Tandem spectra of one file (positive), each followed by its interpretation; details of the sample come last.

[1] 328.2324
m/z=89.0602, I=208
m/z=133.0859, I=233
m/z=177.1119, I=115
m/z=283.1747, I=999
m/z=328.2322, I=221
Small ions: 89.0602 C4H9O2+. Possible markers: 89.0602 (polyethylene glycol unit). RT = 2.5 min

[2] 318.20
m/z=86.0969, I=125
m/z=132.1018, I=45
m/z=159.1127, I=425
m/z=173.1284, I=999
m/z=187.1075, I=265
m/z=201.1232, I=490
Small ions: 86.0969 C5H12N+. RT = 2.6 min

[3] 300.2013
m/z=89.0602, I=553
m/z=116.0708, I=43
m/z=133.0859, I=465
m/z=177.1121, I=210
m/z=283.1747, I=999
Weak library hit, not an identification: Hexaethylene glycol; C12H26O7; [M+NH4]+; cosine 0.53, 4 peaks. Small ions: 89.0602 C4H9O2+. Possible markers: 89.0602 (polyethylene glycol unit). RT = 2.6 min

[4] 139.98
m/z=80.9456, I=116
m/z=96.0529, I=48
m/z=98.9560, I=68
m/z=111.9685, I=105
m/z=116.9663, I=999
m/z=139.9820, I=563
Likely inorganic or metal-containing ion. RT = 2.5 min

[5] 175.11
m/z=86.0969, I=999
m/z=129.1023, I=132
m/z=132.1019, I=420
Small ions: 86.0969 C5H12N+. Possible markers: 86.0969 (leucine or isoleucine immonium). RT = 2.6 min

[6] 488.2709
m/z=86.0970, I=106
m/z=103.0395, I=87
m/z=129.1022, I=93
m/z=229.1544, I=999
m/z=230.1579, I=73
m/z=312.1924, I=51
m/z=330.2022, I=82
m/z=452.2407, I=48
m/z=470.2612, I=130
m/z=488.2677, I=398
Small ions: 129.1022 C6H13N2O+, 103.0395 C4H7O3+, 86.0970 C5H12N+. RT = 2.6 min

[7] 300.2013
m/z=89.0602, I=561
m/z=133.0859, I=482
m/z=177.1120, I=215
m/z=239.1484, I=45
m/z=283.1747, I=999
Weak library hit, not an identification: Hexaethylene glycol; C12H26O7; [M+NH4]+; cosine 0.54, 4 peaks. Small ions: 89.0602 C4H9O2+. Possible markers: 89.0602 (polyethylene glycol unit). RT = 2.5 min

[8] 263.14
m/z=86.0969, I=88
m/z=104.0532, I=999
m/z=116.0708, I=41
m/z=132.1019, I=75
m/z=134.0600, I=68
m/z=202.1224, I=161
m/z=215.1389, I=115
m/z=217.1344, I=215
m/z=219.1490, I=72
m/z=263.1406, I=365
Small ions: 86.0969 C5H12N+. RT = 2.5 min

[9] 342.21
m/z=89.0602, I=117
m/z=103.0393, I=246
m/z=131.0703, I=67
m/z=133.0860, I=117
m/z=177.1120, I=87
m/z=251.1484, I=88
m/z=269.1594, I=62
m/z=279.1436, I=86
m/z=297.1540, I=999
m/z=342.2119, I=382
Small ions: 133.0860 C6H13O3+, 131.0703 C6H11O3+, 103.0393 C4H7O3+, 89.0602 C4H9O2+. RT = 2.5 min

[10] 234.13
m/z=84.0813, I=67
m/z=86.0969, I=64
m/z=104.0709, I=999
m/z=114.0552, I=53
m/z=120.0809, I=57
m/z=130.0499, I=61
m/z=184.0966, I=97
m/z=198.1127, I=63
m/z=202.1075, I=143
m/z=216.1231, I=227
Small ions: 120.0809 C8H10N+, 84.0813 C5H10N+. RT = 2.5 min

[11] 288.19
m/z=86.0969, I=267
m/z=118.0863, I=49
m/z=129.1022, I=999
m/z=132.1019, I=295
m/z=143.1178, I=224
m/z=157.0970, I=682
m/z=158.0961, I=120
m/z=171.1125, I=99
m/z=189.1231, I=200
Small ions: 171.1125 C8H15N2O2+, 157.0970 C7H13N2O2+, 143.1178 C7H15N2O+, 132.1019 C6H14NO2+, 129.1022 C6H13N2O+, 86.0969 C5H12N+. Possible markers: 86.0969 (leucine or isoleucine immonium). RT = 2.8 min

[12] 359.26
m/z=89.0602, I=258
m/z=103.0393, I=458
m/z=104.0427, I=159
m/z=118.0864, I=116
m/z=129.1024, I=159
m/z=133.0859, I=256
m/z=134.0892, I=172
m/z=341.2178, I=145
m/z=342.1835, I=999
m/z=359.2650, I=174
Small ions: 133.0859 C6H13O3+, 129.1024 C6H13N2O+, 118.0864 C5H12NO2+, 103.0393 C4H7O3+, 89.0602 C4H9O2+. Possible markers: 133.0859 (polyethylene glycol unit), 89.0602 (polyethylene glycol unit). RT = 2.7 min

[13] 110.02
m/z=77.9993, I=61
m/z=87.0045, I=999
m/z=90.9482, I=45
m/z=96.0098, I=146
Likely magnesium adduct ion: MgC2H4N3O+. RT = 2.7 min

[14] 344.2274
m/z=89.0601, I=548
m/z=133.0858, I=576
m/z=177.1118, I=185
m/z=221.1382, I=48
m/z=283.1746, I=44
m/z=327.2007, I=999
Small ions: 133.0858 C6H13O3+, 89.0601 C4H9O2+. Possible markers: 133.0858 (polyethylene glycol unit), 89.0601 (polyethylene glycol unit). RT = 2.8 min

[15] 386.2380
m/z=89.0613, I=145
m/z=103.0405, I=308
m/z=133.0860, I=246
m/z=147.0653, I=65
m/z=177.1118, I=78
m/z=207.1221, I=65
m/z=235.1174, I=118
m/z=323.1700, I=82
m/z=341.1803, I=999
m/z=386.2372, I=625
Small ions: 147.0653 C6H11O4+, 133.0860 C6H13O3+. Possible markers: 133.0860 (polyethylene glycol unit). RT = 2.7 min

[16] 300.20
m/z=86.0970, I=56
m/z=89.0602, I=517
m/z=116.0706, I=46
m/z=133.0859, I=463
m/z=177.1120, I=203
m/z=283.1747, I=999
Small ions: 89.0602 C4H9O2+, 86.0970 C5H12N+. Possible markers: 89.0602 (polyethylene glycol unit). RT = 2.7 min

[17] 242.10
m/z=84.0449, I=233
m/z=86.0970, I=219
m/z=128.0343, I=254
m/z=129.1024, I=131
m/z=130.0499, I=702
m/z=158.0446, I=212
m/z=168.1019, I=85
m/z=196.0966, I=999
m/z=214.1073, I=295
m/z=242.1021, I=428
Small ions: 130.0499 C5H8NO3+, 86.0970 C5H12N+, 84.0449 C4H6NO+. Possible markers: 86.0970 (leucine or isoleucine immonium), 84.0449 (glutamate or glutamine fragment). RT = 2.5 min

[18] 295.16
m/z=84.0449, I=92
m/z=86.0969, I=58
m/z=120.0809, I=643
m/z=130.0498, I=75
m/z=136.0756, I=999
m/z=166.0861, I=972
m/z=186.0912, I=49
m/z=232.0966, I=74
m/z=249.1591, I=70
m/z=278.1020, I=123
Small ions: 136.0756 C8H10NO+, 130.0498 C5H8NO3+, 120.0809 C8H10N+, 86.0969 C5H12N+, 84.0449 C4H6NO+. Possible markers: 136.0756 (tyrosine immonium), 120.0809 (phenylalanine immonium). RT = 2.4 min

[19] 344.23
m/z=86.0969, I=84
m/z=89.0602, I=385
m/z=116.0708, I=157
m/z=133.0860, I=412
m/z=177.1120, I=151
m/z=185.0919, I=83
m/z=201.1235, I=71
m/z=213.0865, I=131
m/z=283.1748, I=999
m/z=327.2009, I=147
Small ions: 133.0860 C6H13O3+, 116.0708 C5H10NO2+, 89.0602 C4H9O2+, 86.0969 C5H12N+. Possible markers: 133.0860 (polyethylene glycol unit), 89.0602 (polyethylene glycol unit). RT = 2.5 min

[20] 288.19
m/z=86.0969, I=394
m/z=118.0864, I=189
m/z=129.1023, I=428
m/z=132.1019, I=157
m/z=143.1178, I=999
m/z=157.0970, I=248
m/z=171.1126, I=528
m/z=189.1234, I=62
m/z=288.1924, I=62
Small ions: 171.1126 C8H15N2O2+, 157.0970 C7H13N2O2+, 143.1178 C7H15N2O+, 132.1019 C6H14NO2+, 129.1023 C6H13N2O+, 118.0864 C5H12NO2+, 86.0969 C5H12N+. Possible markers: 86.0969 (leucine or isoleucine immonium). RT = 2.7 min

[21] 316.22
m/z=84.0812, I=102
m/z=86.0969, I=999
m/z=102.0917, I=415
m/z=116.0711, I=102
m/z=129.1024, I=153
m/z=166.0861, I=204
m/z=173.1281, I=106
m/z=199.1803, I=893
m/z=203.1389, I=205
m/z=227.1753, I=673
Small ions: 116.0711 C5H10NO2+, 102.0917 C5H12NO+, 86.0969 C5H12N+, 84.0812 C5H10N+. Possible markers: 86.0969 (leucine or isoleucine immonium). RT = 2.7 min

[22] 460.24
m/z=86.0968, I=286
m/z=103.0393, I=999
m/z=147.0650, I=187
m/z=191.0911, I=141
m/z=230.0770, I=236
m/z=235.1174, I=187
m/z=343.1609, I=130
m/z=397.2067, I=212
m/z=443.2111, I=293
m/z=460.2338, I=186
Small ions: 103.0393 C4H7O3+, 86.0968 C5H12N+. Possible markers: 86.0968 (leucine or isoleucine immonium). RT = 2.8 min

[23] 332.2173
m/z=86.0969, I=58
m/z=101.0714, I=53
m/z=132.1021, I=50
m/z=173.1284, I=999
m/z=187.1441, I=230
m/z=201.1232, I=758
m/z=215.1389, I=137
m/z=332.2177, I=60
Small ions: 173.1284 C8H17N2O2+, 132.1021 C6H14NO2+, 101.0714 C4H9N2O+, 86.0969 C5H12N+. RT = 2.7 min

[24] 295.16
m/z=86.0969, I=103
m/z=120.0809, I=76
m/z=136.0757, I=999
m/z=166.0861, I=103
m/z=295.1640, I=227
Small ions: 136.0757 C8H10NO+, 120.0809 C8H10N+, 86.0969 C5H12N+. Possible markers: 136.0757 (tyrosine immonium). RT = 2.6 min

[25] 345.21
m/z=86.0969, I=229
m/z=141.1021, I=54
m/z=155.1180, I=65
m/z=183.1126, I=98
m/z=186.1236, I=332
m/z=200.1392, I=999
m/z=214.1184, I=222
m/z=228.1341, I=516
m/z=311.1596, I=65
Small ions: 141.1021 C7H13N2O+, 86.0969 C5H12N+. Possible markers: 86.0969 (leucine or isoleucine immonium). RT = 2.6 min

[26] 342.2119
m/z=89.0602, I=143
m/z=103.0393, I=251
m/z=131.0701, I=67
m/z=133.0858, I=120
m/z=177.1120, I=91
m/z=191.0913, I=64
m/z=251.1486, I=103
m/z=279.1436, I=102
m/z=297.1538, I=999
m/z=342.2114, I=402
Small ions: 133.0858 C6H13O3+, 131.0701 C6H11O3+, 103.0393 C4H7O3+, 89.0602 C4H9O2+. RT = 2.4 min

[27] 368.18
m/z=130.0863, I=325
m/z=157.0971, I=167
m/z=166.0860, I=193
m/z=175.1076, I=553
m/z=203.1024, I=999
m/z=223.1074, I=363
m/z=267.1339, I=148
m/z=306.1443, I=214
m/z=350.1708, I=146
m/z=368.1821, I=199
Small ions: 157.0971 C7H13N2O2+, 130.0863 C6H12NO2+. RT = 2.4 min

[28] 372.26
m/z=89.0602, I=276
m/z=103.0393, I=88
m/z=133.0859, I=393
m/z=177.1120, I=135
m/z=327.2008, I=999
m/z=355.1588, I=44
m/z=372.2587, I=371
Small ions: 133.0859 C6H13O3+, 103.0393 C4H7O3+, 89.0602 C4H9O2+. Possible markers: 133.0859 (polyethylene glycol unit), 89.0602 (polyethylene glycol unit). RT = 2.7 min

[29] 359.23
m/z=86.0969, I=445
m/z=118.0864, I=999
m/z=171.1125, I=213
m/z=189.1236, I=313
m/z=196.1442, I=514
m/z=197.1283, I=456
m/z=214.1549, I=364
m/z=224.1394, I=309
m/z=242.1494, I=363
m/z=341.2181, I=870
Small ions: 171.1125 C8H15N2O2+, 118.0864 C5H12NO2+, 86.0969 C5H12N+. Possible markers: 86.0969 (leucine or isoleucine immonium). RT = 2.5 min

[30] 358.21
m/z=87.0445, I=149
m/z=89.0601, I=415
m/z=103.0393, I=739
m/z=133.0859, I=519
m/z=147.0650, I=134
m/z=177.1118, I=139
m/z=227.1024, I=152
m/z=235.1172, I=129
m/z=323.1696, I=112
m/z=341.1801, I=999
Likely magnesium adduct ion: MgC16H33N3O2Cl+. RT = 2.6 min

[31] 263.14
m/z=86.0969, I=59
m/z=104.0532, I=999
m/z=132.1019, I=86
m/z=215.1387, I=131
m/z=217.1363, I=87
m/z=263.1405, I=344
Small ions: 86.0969 C5H12N+. RT = 2.4 min

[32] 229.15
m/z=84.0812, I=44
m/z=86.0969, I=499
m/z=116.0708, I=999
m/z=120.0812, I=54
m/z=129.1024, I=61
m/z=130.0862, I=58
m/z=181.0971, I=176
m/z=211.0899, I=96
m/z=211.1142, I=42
Small ions: 86.0969 C5H12N+. Possible markers: 86.0969 (leucine or isoleucine immonium). RT = 2.4 min

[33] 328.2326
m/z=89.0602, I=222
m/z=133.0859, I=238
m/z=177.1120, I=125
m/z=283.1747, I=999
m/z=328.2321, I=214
Small ions: 89.0602 C4H9O2+. Possible markers: 89.0602 (polyethylene glycol unit). RT = 2.4 min

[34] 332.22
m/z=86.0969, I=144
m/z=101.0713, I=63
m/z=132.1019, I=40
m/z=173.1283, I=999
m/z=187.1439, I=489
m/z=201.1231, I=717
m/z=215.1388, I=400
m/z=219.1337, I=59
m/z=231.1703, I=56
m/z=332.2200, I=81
Small ions: 101.0713 C4H9N2O+, 86.0969 C5H12N+. RT = 2.7 min

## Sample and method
Source: Homo sapiens
MS platform: Q Exactive
Material: feces
Method: Q Exactive
Dataset: AMG SeedGrant
